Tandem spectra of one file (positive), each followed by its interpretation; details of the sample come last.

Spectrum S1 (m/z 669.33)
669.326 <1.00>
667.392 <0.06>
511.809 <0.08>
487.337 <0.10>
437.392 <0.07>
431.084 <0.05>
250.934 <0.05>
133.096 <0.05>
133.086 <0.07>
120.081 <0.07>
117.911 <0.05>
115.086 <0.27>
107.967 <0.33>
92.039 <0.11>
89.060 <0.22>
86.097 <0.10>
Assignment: Low-mass fragments fit 120.081 C8H10N+, 115.086 C5H11N2O+, 89.060 C4H9O2+, 86.097 C5H12N+. Commonly read as 120.081 (phenylalanine immonium), 89.060 (polyethylene glycol unit), 86.097 (leucine or isoleucine immonium), though other structures fit. Retention time: 821 s.

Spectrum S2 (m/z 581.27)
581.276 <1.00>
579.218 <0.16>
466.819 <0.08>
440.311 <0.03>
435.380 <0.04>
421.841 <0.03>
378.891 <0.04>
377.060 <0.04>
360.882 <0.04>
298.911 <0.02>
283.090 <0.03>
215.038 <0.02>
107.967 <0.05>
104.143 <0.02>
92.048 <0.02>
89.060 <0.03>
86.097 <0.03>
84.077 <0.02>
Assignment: Low-mass fragments fit 89.060 C4H9O2+, 86.097 C5H12N+. Commonly read as 89.060 (polyethylene glycol unit), 86.097 (leucine or isoleucine immonium), though other structures fit. Retention time: 820 s.

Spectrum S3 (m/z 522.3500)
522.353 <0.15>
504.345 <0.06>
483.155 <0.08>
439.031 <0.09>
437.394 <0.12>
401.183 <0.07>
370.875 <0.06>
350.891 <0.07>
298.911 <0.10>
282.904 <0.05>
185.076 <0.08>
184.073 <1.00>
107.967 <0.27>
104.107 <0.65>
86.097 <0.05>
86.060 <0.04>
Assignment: Low-mass fragments fit 104.107 C5H14NO+, 86.097 C5H12N+. Commonly read as 104.107 (choline), though other structures fit. Retention time: 819 s.

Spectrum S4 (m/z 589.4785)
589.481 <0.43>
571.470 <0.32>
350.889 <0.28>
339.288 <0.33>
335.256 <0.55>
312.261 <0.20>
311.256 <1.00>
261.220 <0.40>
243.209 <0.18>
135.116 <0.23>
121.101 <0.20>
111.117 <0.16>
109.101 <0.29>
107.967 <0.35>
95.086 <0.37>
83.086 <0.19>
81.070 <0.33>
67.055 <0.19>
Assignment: Low-mass fragments fit 121.101 C9H13+, 111.117 C8H15+, 109.101 C8H13+, 95.086 C7H11+, 83.086 C6H11+, 81.070 C6H9+, 67.055 C5H7+. Retention time: 825 s.

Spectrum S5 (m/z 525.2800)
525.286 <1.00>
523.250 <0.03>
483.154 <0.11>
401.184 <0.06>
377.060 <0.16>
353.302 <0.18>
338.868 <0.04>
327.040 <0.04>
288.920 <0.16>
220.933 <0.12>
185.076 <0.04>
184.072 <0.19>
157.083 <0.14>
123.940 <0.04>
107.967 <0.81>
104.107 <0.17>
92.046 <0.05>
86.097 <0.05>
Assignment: Low-mass fragments fit 104.107 C5H14NO+, 86.097 C5H12N+. Commonly read as 104.107 (choline), though other structures fit. Retention time: 823 s.

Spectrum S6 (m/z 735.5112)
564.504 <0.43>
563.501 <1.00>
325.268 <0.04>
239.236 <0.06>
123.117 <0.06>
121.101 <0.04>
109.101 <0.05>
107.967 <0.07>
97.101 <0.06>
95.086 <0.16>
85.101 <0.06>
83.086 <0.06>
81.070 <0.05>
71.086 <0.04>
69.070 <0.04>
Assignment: Low-mass fragments fit 123.117 C9H15+, 109.101 C8H13+, 97.101 C7H13+, 95.086 C7H11+, 85.101 C6H13+, 83.086 C6H11+, 81.070 C6H9+. Retention time: 817 s.

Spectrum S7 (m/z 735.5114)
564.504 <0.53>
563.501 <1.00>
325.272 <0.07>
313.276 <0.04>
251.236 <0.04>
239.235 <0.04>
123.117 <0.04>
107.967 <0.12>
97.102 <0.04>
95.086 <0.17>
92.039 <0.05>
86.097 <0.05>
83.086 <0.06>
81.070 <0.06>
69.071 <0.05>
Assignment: Low-mass fragments fit 95.086 C7H11+, 83.086 C6H11+, 81.070 C6H9+, 69.071 C5H9+. Retention time: 826 s.

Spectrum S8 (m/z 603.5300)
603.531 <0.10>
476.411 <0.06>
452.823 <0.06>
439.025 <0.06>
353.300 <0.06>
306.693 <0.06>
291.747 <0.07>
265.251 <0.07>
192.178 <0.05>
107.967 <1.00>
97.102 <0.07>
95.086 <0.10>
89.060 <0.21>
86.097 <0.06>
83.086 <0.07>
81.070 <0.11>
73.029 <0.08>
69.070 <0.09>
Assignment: Low-mass fragments fit 97.102 C7H13+, 95.086 C7H11+, 89.060 C4H9O2+, 86.097 C5H12N+, 83.086 C6H11+, 81.070 C6H9+, 73.029 C3H5O2+, 69.070 C5H9+. Commonly read as 89.060 (polyethylene glycol unit), though other structures fit. Retention time: 823 s.

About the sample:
Source: Nostoc punctiforme
Instrument: Q Exactive
Preparation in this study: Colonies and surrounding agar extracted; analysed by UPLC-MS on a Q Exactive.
Run details: genotype: wild type; strain: ATCC 29133 (PCC 73102); extract: agar surrounding colonies
Data set: Nostoc punctiforme ATCC 29133
